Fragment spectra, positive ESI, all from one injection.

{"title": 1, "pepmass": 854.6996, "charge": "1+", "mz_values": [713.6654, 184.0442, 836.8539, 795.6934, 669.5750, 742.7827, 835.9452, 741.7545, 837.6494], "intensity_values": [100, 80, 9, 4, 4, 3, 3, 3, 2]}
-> Best ion formula, uncertain: C50H97NO7P+. Observed at 3928 s.

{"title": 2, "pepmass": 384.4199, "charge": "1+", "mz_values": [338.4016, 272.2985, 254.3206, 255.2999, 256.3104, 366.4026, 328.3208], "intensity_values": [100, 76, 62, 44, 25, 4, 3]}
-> Composition C25H54NO+; not identified further. A better scan would help confirm this. Much of the strong signal is not assigned to this ion. Observed at 3927 s.

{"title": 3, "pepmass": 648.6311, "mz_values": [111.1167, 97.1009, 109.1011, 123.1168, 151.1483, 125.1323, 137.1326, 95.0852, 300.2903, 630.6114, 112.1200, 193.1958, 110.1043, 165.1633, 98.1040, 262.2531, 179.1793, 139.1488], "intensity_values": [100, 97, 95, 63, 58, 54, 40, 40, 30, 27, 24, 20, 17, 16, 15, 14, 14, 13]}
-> Fragments with one fitting formula: 165.1633 C12H21+, 151.1483 C11H19+, 137.1326 C10H17+, 125.1323 C9H17+, 123.1168 C9H15+, 111.1167 C8H15+, 109.1011 C8H13+, 97.1009 C7H13+, 95.0852 C7H11+. Formula: undetermined. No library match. Observed at 3908 s.

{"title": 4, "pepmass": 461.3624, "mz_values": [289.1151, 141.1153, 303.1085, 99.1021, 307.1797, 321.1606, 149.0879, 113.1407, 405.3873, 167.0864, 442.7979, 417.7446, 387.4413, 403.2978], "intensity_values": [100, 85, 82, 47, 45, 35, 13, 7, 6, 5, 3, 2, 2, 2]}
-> Composition C29H49O4+; not identified further. A better scan would help confirm this. Much of the strong signal is not assigned to this ion. Observed at 3922 s.

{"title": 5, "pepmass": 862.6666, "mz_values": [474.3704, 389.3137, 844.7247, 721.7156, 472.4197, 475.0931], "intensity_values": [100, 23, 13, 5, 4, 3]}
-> Composition C51H93NO7P+; not identified further. Likely class: Glycerophospholipids. A better scan would help confirm this. Observed at 3916 s.
Peaks:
- 474.3704 C26H53NO4P+

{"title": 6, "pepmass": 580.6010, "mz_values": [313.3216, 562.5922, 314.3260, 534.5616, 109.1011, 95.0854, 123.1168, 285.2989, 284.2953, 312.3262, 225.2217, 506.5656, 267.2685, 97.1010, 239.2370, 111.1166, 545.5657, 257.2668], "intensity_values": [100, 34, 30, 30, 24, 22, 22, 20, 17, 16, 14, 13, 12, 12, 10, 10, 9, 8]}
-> Best ion formula, uncertain: C38H78NO2+. A better scan would help confirm this. Observed at 3909 s.
Peaks:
- 562.5922 C38H76NO+ (H2O lost)
- 545.5657 C38H73O+ (H2O + NH3 lost)
- 534.5616 C36H72NO+ (C2H6O lost)
- 506.5656 C35H72N+ (C3H6O2 lost)
- 312.3262 C20H42NO+
- 284.2953 C18H38NO+
- 267.2685 C18H35O+
- 239.2370 C16H31O+
- 225.2217 C15H29O+
- 123.1168 C9H15+
- 111.1166 C8H15+
- 109.1011 C8H13+
- 97.1010 C7H13+
- 95.0854 C7H11+

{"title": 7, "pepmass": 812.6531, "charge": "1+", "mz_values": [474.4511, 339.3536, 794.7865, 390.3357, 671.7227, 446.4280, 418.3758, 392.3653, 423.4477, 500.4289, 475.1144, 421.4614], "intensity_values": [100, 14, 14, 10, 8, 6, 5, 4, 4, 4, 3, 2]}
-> C47H91NO7P+; most likely C47H90NO7P as [M+H]+. No structure assigned. Likely class: Glycerophospholipids. A better scan would help confirm this. Observed at 3929 s.
Peaks:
- 474.4511 C28H60NO4+
- 390.3357 C25H44NO2+

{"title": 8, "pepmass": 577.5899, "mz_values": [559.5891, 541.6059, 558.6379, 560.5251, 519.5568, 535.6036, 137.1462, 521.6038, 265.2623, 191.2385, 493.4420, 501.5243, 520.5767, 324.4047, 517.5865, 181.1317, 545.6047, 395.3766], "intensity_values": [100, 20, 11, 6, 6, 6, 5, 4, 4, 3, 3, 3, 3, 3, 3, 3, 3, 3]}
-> Best ion formula, uncertain: C39H77O2+. A better scan would help confirm this. Much of the strong signal is not assigned to this ion. Observed at 3926 s.

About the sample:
Organism: Homo sapiens
Acquired on: LTQ Orbitrap Velos
Preparation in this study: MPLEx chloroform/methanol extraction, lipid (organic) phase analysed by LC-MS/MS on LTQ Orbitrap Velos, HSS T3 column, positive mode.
Sample: treatment: mock infection; extract: MPLEx chloroform phase (lipids); method: lipidomics, positive mode, HSS T3 column, LTQ Orbitrap Velos; time: 24 h; material: primary human microvascular endothelial cells
Study: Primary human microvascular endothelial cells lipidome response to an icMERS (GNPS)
Tags: omics, lipidomics, MERS-CoV
